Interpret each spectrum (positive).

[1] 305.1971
strong (>30%): 93.0701 [C7H9+] 95.0491 [C6H7O+] 95.0856 [C7H11+] 107.0855 [C8H11+] 109.0648 [C7H9O+] 119.0855 [C9H11+] 123.0803 [C8H11O+] 133.1012 [C10H13+] 135.0802 [C9H11O+] 149.0962 [C10H13O+] 161.0957 [C11H13O+] 165.0909 [C10H13O2+] 175.1116 [C12H15O+] 287.1643
Result: Ion formula probably C15H29O6+. This ion alone may not settle the call. It comes off at 224 s.

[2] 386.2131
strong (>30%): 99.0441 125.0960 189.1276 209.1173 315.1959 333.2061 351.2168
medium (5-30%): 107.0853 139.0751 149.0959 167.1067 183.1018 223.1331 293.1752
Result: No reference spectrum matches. No formula scored well. Fragments with one fitting formula: 167.1067 C10H15O2+, 149.0959 C10H13O+, 125.0960 C8H13O+, 107.0853 C8H11+, 99.0441 C5H7O2+. It comes off at 245 s.

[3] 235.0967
strong (>30%): 149.0234 [C8H5O3+ loss of C5H10O]
medium (5-30%): 121.0284 [C7H5O2+] 235.0966 [precursor]
weak (<5%): 139.0391 167.0339 175.1118
Result: C13H15O4+; most likely C13H14O4 as [M+H]+. No structure assigned. It comes off at 254 s.
Candidates for C13H14O4 [M+H]+, with the chance of each: 4,4-dimethyl-3,5-dihydro-2,6-benzodioxonine-1,7-dione, CC1(C)COC(=O)c2ccccc2C(=O)OC1, p=14%; something else, p=86%

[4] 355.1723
strong (>30%): 355.1722 [precursor]
medium (5-30%): 79.0546 [C6H7+] 81.0699 [C6H9+] 91.0541 [C7H7+] 93.0698 [C7H9+] 95.0493 [C6H7O+] 95.0854 [C7H11+] 97.0648 [C6H9O+] 99.0804 [C6H11O+] 105.0695 [C8H9+] 109.1013 [C8H13+] 125.0958 [C8H13O+] 137.0964 [C9H13O+] 149.0966 [C10H13O+]
Result: Ion formula probably C16H28NaO7+. This ion alone may not settle the call. It comes off at 264 s.

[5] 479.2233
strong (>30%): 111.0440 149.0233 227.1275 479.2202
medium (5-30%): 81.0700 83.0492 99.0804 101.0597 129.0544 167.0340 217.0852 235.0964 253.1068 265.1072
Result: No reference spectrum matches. No formula scored well. Fragments with one fitting formula: 129.0544 C6H9O3+, 111.0440 C6H7O2+, 101.0597 C5H9O2+, 99.0804 C6H11O+, 83.0492 C5H7O+, 81.0700 C6H9+. It comes off at 272 s.

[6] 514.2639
strong (>30%): 149.0233 [C8H5O3+] 235.0966 [C13H15O4+] 322.1732
medium (5-30%): 111.0441 [C6H7O2+] 125.0961 [C8H13O+] 129.0547 [C6H9O3+] 150.0266 167.0341 [C8H7O4+] 217.0861 [C13H13O3+] 227.1269 [C12H19O4+] 253.1071 [C13H17O5+] 254.1102 321.1687 [C18H25O5+] 479.2270 [C25H35O9+ loss of H2O + NH3]
Result: C25H40NO10+; most likely C25H36O10 as [M+NH4]+. No structure assigned. This scan alone may not settle the call. It comes off at 278 s.

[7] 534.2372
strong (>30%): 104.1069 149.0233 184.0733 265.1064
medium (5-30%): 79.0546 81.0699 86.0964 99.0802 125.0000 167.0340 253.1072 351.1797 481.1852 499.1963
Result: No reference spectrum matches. Tentative formulas, best first: C24H42NO8P2+ 0.08. Fragments with one fitting formula: 104.1069 C5H14NO+, 99.0802 C6H11O+, 86.0964 C5H12N+, 81.0699 C6H9+, 79.0546 C6H7+. Often a marker: 104.1069 (choline); isomers are possible. It comes off at 287 s.

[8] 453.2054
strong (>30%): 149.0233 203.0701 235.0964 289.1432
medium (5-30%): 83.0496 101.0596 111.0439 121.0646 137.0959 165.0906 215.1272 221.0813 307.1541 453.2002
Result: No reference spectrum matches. Tentative formulas, best first: C30H29O4+ 0.51; C22H33N2O6S+ 0.49. If C30H29O4+: peaks explained: 289.1432 C17H21O4+, 235.0964 C13H15O4+, 221.0813 C12H13O4+, 215.1272 C11H19O4+, 203.0701 C12H11O3+, 165.0906 C10H13O2+, 149.0233 C8H5O3+, 137.0959 C9H13O+, 121.0646 C8H9O+, 111.0439 C6H7O2+, 101.0596 C5H9O2+, 83.0496 C5H7O+. It comes off at 289 s.

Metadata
Source given for the study: Homo sapiens
Acquired on: Q Exactive
Material: surface swab
Setting: house
Extract: ethanol
Study: Homechem LCMS data
Accession: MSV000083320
